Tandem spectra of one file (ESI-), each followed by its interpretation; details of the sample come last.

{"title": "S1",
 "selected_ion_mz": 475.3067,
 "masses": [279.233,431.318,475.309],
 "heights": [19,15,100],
 "ann": ["C18H31O2-","C27H43O4- loss of CO2","C28H43O6- precursor"]}
-> Tentative composition C28H43O6-.

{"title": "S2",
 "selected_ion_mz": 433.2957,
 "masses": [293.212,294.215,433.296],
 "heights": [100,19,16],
 "ann": ["C18H29O3-","","C26H41O5- precursor"]}
-> Tentative composition C26H41O5-. This scan alone may not settle the call.

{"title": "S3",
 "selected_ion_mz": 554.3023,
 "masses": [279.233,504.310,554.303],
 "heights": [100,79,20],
 "ann": ["C18H31O2-","","C26H50ClNO7P- precursor"]}
-> Tentatively the lipid LPC 18:2 (C26H50NO7P, [M+Cl]-).

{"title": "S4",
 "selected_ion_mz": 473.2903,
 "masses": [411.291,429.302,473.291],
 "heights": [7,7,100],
 "ann": ["C27H39O3- loss of CH2O3","C27H41O4- loss of CO2","C28H41O6- precursor"]}
-> Ion C28H41O6-, likely [M-H]- of C28H42O6; structure open. Likely class: Steroids and steroid derivatives.
Ranked candidates for C28H42O6 [M-H]-: C=C(CCCC1CCC2C3=C(C(=O)CC12C)C1(C)CCC(O)C(C)(O)C1CC3O)C(C)C(=O)O: 0.11; Antcamphorol E, C=C(CCC(C)C1CCC2C3=C(C(=O)CC21C)C1(C)CCC(O)C(O)C1CC3O)C(C)C(=O)O: 0.05; not listed: 0.84

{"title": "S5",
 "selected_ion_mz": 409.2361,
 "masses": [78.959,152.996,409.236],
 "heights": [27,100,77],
 "ann": ["O3P-","C3H6O5P-","C19H38O7P- precursor"]}
-> Likely the lipid LPA 16:0 (C19H39O7P, [M-H]-).

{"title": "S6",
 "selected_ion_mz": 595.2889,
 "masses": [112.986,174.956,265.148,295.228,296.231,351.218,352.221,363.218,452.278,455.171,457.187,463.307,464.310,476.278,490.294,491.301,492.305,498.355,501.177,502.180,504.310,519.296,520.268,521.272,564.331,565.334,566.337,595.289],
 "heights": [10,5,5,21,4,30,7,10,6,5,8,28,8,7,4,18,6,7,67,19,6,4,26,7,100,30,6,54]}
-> The ion is C27H48O12P-. This scan alone may not settle the call. Some main peaks are unassigned, so the spectrum may be mixed.

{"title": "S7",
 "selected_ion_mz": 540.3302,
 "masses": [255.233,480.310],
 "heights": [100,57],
 "ann": ["C16H31O2-","C23H47NO7P- loss of C2H4O2"]}
-> Likely the lipid LPC 16:0 (C24H50NO7P, [M+HCOO]-).

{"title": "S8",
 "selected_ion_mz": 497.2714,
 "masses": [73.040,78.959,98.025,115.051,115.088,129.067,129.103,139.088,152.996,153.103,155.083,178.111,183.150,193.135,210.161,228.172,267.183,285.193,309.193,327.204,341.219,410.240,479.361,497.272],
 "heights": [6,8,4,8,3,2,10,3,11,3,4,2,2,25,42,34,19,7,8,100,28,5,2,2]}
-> The ion is C22H43NO9P-. What was isolated is the M+1 isotope of that ion.

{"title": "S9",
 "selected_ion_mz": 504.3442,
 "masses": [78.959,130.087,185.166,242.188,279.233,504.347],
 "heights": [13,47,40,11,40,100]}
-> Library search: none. Ranked ion formulas (unconfirmed): C28H46N3O5- (86% of fragment height). Small ions: 130.087 C6H12NO2-.

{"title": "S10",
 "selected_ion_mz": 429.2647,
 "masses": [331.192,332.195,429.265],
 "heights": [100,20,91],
 "ann": ["C20H27O4- loss of C6H10O","","C26H37O5- precursor"]}
-> Ion C26H37O5-, likely [M-H]- of C26H38O5; structure open. This scan alone may not settle the call.
Ranked candidates for C26H38O5 [M-H]-: COC(=O)C1=C(C)C(C)(CC=C(C)CCC=C(C)CCC2OC2(C)C)C(=O)C(C)=C1O: 0.18; C=C1CCC(O)C(C)(C)C1CCC(C)=CCC1(C)C(=O)C(C)=C(O)C(C(=O)OC)=C1C: 0.17; Simplicissin, COC(=O)C1=C(C)C2(C)CC3(OC2=C(C)C1=O)C(C)CCC1C(C)(C)C(O)CCC13C: 0.03; COC(=O)C1=C(O)C(C)(CC=C(C)CCC=C(C)CCC2OC2(C)C)C(=O)C(C)=C1C: 0.03; not listed: 0.59

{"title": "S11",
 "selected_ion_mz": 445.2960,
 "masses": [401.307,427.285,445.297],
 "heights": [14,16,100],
 "ann": ["C26H41O3- loss of CO2","C27H39O4- loss of H2O","C27H41O5- precursor"]}
-> Ion C27H41O5-, likely [M-H]- of C27H42O5; structure open.

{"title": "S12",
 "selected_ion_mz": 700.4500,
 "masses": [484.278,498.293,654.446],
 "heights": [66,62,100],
 "ann": ["C22H38N5O7-","C23H40N5O7-","C33H60N5O8- loss of CH2O2"]}
-> The ion is C34H62N5O10-. This scan alone may not settle the call.

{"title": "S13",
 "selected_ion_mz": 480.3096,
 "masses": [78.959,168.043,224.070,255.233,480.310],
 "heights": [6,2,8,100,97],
 "ann": ["O3P-","","C7H15NO5P-","C16H31O2-","C23H47NO7P- precursor"]}
-> Ion C23H47NO7P-, likely [M-H]- of C23H48NO7P; structure open. Likely class: Glycerophospholipids.
Ranked candidates for C23H48NO7P [M-H]-: CCCCCCCCCCCCCCCC(=O)OCC(O)COP(=O)(O)OCCN(C)C: 0.30; not listed: 0.70

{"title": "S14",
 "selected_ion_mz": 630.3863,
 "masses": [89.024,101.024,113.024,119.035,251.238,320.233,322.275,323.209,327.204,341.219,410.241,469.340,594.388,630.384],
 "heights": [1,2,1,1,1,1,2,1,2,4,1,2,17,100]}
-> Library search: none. Formula: undetermined. Small ions: 119.035 C4H7O4-, 113.024 C5H5O3-, 101.024 C4H5O3-, 89.024 C3H5O3-.

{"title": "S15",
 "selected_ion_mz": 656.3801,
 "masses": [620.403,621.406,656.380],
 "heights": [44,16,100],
 "ann": ["C32H54N5O7- loss of HCl","","C32H55ClN5O7- precursor"]}
-> Ion C32H55ClN5O7-, likely [M+Cl]- of C32H55N5O7; structure open. This ion alone may not settle the call.

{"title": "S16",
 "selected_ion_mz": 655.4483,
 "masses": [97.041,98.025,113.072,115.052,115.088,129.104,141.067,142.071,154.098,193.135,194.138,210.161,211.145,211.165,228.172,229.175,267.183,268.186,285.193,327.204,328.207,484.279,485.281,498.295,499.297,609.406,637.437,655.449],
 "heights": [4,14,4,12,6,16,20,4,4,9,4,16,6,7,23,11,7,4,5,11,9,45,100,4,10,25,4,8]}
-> Ion C33H60N5O8-, likely [M-H]- of C33H61N5O8; structure open. What was isolated is the M+1 isotope of that ion.

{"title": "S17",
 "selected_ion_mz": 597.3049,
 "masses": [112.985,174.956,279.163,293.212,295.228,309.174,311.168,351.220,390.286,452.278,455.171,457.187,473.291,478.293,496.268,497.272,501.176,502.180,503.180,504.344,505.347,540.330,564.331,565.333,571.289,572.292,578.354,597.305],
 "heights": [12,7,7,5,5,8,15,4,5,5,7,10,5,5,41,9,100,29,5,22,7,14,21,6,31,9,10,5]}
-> The ion is C27H50O12P-. This scan alone may not settle the call. Some main peaks are unassigned, so the spectrum may be mixed.

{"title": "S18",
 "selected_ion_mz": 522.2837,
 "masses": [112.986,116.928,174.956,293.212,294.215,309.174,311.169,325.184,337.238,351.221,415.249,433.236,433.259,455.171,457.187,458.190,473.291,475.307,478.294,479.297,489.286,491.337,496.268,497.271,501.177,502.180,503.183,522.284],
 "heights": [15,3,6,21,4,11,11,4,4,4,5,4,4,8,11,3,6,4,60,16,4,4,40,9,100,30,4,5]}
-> The ion is C24H45NO9P-. This scan alone may not settle the call. Some main peaks are unassigned, so the spectrum may be mixed.

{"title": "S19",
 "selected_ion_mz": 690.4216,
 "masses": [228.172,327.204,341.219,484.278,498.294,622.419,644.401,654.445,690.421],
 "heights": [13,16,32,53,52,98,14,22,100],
 "ann": ["C11H22N3O2-","C15H27N4O4-","","C22H38N5O7-","C23H40N5O7-","","","C33H60N5O8- loss of HCl","C33H61ClN5O8- precursor"]}
-> Tentative composition C33H61ClN5O8-. This scan alone may not settle the call.
